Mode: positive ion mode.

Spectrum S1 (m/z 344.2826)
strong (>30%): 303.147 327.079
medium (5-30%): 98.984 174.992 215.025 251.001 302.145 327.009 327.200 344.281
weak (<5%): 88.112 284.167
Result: Ion formula C19H38NO4+; adduct and structure open. Some main peaks are unassigned, so the spectrum may be mixed. tR 12.5 min.

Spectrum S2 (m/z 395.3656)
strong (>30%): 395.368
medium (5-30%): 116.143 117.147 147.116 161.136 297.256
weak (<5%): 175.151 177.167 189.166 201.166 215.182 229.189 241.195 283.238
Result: Low-mass fragments fit 116.143 C7H18N+. No confident formula. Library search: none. tR 10.9 min.

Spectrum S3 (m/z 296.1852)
strong (>30%): 149.023 [C8H5O3+]
medium (5-30%): 205.086 279.160 [C16H23O4+ (loss of NH3)]
Result: Likely Dibutyl phthalate, CCCCOC(=O)c1ccccc1C(=O)OCCCC or a close isomer (C16H22O4, [M+NH4]+). Class: Benzene and substituted derivatives. Estimated probability 0.90. tR 12.3 min.
Ranked candidates for C16H22O4 [M+NH4]+: Dibutyl phthalate, CCCCOC(=O)c1ccccc1C(=O)OCCCC (0.45) | Diisobutyl phthalate, CC(C)COC(=O)c1ccccc1C(=O)OCC(C)C (0.03) | none of these (0.52)

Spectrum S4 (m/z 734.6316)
strong (>30%): 575.505 [C37H67O4+] 734.632 [C45H84NO6+ precursor]
medium (5-30%): 437.367 461.364 [C29H49O4+]
weak (<5%): 184.071 369.350 [C27H45+] 463.375 [C29H51O4+] 467.403 549.495 717.609
Result: Ion formula probably C45H84NO6+. tR 9.1 min.

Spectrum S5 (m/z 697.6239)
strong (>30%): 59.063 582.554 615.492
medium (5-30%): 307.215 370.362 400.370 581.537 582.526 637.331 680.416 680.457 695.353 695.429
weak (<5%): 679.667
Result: Ion formula probably C45H81N2O3+. Another ion of the same compound would help confirm this. tR 9.5 min.

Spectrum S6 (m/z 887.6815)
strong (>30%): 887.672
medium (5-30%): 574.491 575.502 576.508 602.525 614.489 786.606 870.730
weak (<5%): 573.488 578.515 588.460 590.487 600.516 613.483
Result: Ion formula probably C55H92NaO7+. Another ion of the same compound would help confirm this. Estimated probability 0.62. tR 9.3 min.

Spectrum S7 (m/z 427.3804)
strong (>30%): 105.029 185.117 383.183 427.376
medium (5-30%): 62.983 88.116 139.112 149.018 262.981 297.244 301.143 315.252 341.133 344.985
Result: Ion formula C26H51O4+; adduct and structure open. tR 12.2 min.

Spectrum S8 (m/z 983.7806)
strong (>30%): 898.710 [C62H92NO3+ (loss of CH11NO3)] 923.705 [C60H93NO6+•] 925.716 [C60H95NO6+•]
medium (5-30%): 59.063 88.113 [C5H14N+] 617.475 [C38H65O6+] 901.700 [C57H93N2O6+ (loss of C6H10)] 901.732 [C59H97O6+ (loss of C4H6N2)] 939.689 939.719 [C60H95N2O6+ (loss of C3H8)]
Result: Ion formula probably C63H103N2O6+. Another ion of the same compound would help confirm this. Estimated probability 0.67. tR 9.8 min.

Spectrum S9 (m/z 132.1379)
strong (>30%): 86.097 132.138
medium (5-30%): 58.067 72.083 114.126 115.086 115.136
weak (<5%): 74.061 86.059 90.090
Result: Low-mass fragments fit 86.097 C5H12N+. Formula candidates: C7H18NO+ (score 0.60, explains 32%). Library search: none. tR 11.3 min.

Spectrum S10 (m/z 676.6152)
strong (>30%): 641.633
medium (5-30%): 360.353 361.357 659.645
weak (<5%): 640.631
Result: Reads as inorganic or metal-containing ion. Estimated probability 0.80. tR 9.2 min.

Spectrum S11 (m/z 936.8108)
strong (>30%): 625.519 [C41H69O4+] 919.736
medium (5-30%): 339.286 601.524 615.498 [C39H67O5+] 623.506 [C41H67O4+]
Result: C60H106NO6+; most likely C60H102O6 as [M+NH4]+. No structure assigned. Estimated probability 0.81. tR 9.7 min.

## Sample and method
Source: Homo sapiens
Material: plasma
Clinical group: diabetic
Neuropathy: present
Method: reversed-phase LC-MS positive mode QTOF
Dataset: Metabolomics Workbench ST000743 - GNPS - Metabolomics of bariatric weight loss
